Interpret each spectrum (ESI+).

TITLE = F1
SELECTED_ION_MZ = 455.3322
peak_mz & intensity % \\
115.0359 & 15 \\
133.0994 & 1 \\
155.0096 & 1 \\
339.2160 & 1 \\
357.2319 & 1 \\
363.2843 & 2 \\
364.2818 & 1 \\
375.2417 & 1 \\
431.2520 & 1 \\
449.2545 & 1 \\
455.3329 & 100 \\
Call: C24H48NaO6+; most likely C24H48O6 as [M+Na]+. No structure assigned. Confidence 0.85. Eluted at 7.8 min.
Peak formulas, by exact mass: 115.0359 C3H8NaO3+; 363.2843 C21H40NaO3+ (loss of C3H8O3); 455.3329 C24H48NaO6+ precursor

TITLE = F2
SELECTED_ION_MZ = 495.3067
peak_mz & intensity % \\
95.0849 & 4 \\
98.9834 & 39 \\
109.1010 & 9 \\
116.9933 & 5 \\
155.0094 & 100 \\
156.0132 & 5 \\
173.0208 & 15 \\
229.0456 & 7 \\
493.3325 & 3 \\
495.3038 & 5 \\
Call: C24H48O8P+; most likely C24H47O8P as [M+H]+. No structure assigned. Class: Glycerophospholipids. Confidence 0.97. Eluted at 7.8 min.
Peak formulas, by exact mass: 98.9834 H4O4P+; 109.1010 C8H13+; 155.0094 C3H8O5P+; 173.0208 C3H10O6P+; 229.0456 C6H14O7P+; 495.3038 C24H48O8P+ precursor

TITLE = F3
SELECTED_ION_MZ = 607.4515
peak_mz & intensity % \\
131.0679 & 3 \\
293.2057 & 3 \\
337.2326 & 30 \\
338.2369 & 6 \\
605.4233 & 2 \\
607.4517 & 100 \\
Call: Ion formula probably C34H64NaO7+. Eluted at 7.9 min.
Peak formulas, by exact mass: 293.2057 C16H30NaO3+; 337.2326 C18H34NaO4+; 607.4517 C34H64NaO7+ precursor

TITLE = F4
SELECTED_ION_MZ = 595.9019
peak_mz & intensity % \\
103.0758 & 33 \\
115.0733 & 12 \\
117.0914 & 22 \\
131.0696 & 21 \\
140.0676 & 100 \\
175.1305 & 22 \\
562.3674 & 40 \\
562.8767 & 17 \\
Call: Low-mass fragments fit 117.0914 C6H13O2+, 103.0758 C5H11O2+. Eluted at 8.0 min.

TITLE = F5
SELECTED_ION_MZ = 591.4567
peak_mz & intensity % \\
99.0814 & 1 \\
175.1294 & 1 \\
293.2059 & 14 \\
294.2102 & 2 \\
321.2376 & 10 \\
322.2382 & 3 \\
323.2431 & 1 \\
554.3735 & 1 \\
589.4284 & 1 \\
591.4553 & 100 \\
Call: Ion formula probably C34H64NaO6+. This scan alone may not settle the call. Confidence 0.88. Eluted at 8.7 min.
Peak formulas, by exact mass: 293.2059 C16H30NaO3+; 321.2376 C18H34NaO3+; 591.4553 C34H64NaO6+ precursor
Structure candidates for C34H64O6 [M+Na]+, most likely first: 4,7-di(nonanoyloxy)heptyl nonanoate, CCCCCCCCC(=O)OCCCC(CCCOC(=O)CCCCCCCC)OC(=O)CCCCCCCC (17%); other (83%)

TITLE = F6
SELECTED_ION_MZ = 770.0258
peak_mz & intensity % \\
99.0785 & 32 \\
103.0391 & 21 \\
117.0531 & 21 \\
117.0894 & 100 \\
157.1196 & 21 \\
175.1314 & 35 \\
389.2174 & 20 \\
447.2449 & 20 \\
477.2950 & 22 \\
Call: Low-mass fragments fit 117.0531 C5H9O3+, 103.0391 C4H7O3+. Eluted at 9.2 min.

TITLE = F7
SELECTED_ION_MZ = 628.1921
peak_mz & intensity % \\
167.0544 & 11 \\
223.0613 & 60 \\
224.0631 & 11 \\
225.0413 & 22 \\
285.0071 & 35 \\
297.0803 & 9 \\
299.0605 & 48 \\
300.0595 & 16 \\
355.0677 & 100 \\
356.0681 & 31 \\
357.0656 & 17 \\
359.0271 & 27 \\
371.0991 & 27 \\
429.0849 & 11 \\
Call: Likely siloxane background ion. Confidence 0.95. Eluted at 9.4 min.

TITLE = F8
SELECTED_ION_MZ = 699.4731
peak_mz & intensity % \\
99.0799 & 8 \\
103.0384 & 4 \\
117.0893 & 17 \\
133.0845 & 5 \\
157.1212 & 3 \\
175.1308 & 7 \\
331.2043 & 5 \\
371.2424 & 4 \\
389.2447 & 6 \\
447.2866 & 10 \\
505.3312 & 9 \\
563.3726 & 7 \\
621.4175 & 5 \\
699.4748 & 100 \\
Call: Low-mass fragments fit 103.0384 C4H7O3+. Eluted at 9.5 min.

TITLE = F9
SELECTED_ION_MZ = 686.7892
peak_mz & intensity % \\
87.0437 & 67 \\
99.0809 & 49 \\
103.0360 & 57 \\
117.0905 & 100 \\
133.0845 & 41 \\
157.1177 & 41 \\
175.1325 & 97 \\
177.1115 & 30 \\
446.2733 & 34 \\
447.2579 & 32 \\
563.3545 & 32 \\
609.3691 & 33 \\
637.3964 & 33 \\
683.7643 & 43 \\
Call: Low-mass fragments fit 99.0809 C6H11O+, 87.0437 C4H7O2+. Eluted at 9.7 min.

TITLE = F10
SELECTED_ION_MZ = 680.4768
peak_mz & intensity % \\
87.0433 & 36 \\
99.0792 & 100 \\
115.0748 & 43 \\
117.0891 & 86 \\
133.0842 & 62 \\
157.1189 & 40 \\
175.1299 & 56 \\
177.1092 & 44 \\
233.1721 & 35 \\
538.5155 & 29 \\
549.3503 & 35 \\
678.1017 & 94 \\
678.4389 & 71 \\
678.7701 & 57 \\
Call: Low-mass fragments fit 87.0433 C4H7O2+. Eluted at 9.8 min.

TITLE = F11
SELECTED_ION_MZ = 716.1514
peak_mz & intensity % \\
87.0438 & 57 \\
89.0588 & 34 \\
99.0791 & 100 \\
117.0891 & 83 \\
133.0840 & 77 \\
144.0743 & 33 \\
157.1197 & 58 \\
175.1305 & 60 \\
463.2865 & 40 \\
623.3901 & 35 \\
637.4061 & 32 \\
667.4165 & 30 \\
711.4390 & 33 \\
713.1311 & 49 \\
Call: Low-mass fragments fit 89.0588 C4H9O2+, 87.0438 C4H7O2+. Eluted at 9.9 min.

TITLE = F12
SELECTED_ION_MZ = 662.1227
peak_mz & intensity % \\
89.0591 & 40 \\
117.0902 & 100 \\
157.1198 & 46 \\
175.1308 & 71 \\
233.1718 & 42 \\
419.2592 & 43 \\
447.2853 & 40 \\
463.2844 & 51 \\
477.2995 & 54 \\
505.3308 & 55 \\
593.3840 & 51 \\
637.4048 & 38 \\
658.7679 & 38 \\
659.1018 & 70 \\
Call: Low-mass fragments fit 89.0591 C4H9O2+. Eluted at 10.3 min.

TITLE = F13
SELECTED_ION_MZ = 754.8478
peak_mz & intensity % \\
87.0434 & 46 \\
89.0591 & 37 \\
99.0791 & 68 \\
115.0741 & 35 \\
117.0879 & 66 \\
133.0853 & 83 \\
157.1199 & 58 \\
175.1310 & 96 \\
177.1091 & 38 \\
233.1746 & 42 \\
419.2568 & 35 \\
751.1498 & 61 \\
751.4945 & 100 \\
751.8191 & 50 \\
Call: Low-mass fragments fit 89.0591 C4H9O2+, 87.0434 C4H7O2+. Eluted at 10.3 min.

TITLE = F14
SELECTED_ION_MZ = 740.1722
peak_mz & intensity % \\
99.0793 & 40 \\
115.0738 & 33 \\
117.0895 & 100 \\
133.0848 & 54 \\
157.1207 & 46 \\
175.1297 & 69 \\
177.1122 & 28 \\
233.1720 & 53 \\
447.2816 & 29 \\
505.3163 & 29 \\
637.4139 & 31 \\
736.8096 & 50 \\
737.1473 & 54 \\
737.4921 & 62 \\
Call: No confident match or formula. Eluted at 10.4 min.

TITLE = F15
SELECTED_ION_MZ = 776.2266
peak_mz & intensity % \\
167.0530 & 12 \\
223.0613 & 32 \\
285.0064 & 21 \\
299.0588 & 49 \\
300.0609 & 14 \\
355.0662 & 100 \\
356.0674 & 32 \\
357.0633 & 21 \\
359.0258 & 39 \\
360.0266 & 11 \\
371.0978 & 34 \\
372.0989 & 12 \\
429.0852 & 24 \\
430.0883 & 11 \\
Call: Likely siloxane background ion. Confidence 0.95. Eluted at 10.4 min.

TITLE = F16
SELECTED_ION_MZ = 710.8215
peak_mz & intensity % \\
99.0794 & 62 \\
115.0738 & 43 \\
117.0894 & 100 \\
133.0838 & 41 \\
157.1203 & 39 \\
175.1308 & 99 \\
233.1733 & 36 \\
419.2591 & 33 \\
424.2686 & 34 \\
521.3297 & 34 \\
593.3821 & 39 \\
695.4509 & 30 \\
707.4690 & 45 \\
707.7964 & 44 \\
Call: Unassigned. Eluted at 10.5 min.

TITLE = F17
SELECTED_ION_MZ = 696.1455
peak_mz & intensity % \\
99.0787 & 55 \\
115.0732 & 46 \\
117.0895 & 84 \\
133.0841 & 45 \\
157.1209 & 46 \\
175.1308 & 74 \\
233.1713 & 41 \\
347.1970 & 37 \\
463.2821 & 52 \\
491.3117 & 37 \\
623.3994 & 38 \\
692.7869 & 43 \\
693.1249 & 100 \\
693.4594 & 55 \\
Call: Unknown. Eluted at 10.5 min.

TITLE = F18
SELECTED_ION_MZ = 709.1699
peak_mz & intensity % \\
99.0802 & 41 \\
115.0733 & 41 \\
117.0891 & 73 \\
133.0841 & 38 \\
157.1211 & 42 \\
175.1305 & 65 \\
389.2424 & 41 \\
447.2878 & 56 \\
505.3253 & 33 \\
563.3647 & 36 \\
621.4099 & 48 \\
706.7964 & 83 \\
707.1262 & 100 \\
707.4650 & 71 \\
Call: Low-mass fragments fit 99.0802 C6H11O+. Eluted at 10.5 min.

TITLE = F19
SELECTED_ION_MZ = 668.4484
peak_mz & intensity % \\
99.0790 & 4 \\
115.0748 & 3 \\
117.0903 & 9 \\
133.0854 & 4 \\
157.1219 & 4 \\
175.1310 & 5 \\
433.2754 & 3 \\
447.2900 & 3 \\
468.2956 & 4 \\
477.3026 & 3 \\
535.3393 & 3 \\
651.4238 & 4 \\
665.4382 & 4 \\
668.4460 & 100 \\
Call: Precursor loses NH3 to 651.4238. Low-mass fragments fit 157.1219 C9H17O2+. Eluted at 10.6 min.

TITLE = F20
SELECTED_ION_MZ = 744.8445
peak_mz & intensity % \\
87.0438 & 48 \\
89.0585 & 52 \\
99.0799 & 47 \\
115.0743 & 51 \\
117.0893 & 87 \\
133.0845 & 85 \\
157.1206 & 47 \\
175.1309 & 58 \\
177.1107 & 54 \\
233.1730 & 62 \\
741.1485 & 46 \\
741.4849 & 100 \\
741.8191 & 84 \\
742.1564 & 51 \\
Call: Low-mass fragments fit 89.0585 C4H9O2+, 87.0438 C4H7O2+. Eluted at 10.6 min.

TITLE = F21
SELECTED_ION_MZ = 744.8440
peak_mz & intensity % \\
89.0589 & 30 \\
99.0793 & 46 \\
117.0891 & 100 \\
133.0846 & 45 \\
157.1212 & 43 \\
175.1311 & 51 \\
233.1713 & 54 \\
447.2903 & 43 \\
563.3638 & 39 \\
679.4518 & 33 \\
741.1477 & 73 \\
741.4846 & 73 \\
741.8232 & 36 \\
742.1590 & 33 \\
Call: Low-mass fragments fit 89.0589 C4H9O2+. Eluted at 10.7 min.

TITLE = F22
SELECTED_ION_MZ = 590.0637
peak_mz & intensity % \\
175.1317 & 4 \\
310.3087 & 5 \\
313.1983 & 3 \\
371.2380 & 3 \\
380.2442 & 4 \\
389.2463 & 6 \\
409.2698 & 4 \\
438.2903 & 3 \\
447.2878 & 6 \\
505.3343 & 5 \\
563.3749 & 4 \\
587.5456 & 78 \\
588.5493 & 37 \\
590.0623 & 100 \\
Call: Likely inorganic or metal-containing ion. Confidence 0.80. Eluted at 10.8 min.

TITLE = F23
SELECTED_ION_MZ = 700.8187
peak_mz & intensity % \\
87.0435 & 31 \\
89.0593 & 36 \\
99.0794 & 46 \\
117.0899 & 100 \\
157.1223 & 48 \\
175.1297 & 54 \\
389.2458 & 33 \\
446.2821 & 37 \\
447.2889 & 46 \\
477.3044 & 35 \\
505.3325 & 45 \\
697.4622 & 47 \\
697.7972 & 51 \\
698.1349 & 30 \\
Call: Low-mass fragments fit 157.1223 C9H17O2+, 89.0593 C4H9O2+, 87.0435 C4H7O2+. Eluted at 10.8 min.

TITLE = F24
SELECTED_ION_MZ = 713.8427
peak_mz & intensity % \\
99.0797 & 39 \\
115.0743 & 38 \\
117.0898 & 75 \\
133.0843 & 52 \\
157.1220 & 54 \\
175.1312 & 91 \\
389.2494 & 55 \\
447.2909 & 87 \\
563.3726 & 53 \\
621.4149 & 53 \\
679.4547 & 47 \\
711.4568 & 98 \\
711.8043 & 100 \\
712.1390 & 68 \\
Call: Low-mass fragments fit 157.1220 C9H17O2+. Eluted at 10.8 min.

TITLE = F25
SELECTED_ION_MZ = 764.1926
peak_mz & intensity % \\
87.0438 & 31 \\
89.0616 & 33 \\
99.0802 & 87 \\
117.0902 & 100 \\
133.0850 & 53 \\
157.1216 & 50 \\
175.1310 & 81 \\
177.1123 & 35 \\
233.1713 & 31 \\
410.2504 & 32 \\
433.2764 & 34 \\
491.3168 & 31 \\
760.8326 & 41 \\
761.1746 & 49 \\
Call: Low-mass fragments fit 99.0802 C6H11O+, 87.0438 C4H7O2+. Eluted at 10.9 min.

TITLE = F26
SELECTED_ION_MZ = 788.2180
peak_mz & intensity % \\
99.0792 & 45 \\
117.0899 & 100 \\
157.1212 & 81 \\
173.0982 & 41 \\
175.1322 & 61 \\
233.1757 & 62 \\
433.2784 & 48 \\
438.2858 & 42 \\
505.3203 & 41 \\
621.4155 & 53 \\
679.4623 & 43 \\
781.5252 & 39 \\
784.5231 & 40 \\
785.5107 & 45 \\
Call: Not annotated. Eluted at 11.5 min.

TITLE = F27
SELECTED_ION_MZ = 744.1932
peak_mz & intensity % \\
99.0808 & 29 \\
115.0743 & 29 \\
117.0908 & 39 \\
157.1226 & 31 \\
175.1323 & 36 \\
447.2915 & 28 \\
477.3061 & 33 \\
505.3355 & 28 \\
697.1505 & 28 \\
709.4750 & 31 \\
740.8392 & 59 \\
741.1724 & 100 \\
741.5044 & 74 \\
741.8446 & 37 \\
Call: Low-mass fragments fit 157.1226 C9H17O2+, 117.0908 C6H13O2+, 99.0808 C6H11O+. Eluted at 11.6 min.

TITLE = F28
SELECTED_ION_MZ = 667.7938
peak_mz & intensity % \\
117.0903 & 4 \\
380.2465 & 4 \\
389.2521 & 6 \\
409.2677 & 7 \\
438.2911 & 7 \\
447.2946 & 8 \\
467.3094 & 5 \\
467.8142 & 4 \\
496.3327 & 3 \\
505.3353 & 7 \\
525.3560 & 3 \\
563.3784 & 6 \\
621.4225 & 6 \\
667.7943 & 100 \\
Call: No annotation. Eluted at 11.8 min.

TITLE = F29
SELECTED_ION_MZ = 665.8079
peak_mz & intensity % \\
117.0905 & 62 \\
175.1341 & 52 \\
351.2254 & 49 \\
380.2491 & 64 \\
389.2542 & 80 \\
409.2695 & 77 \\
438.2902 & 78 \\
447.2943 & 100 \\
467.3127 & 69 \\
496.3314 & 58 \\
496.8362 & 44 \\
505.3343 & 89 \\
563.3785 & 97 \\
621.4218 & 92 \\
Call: No annotation. Eluted at 11.8 min.

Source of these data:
Organism: Rattus norvegicus
MS platform: impact
Study design: Untargeted LC-MS/MS metabolomics of rat cecal contents arranged in a 96-deep-well plate, with blank wells interleaved between samples.
Sample: material: cecal content; method: C18 reversed-phase UHPLC, positive mode, Bruker maXis Impact
Repository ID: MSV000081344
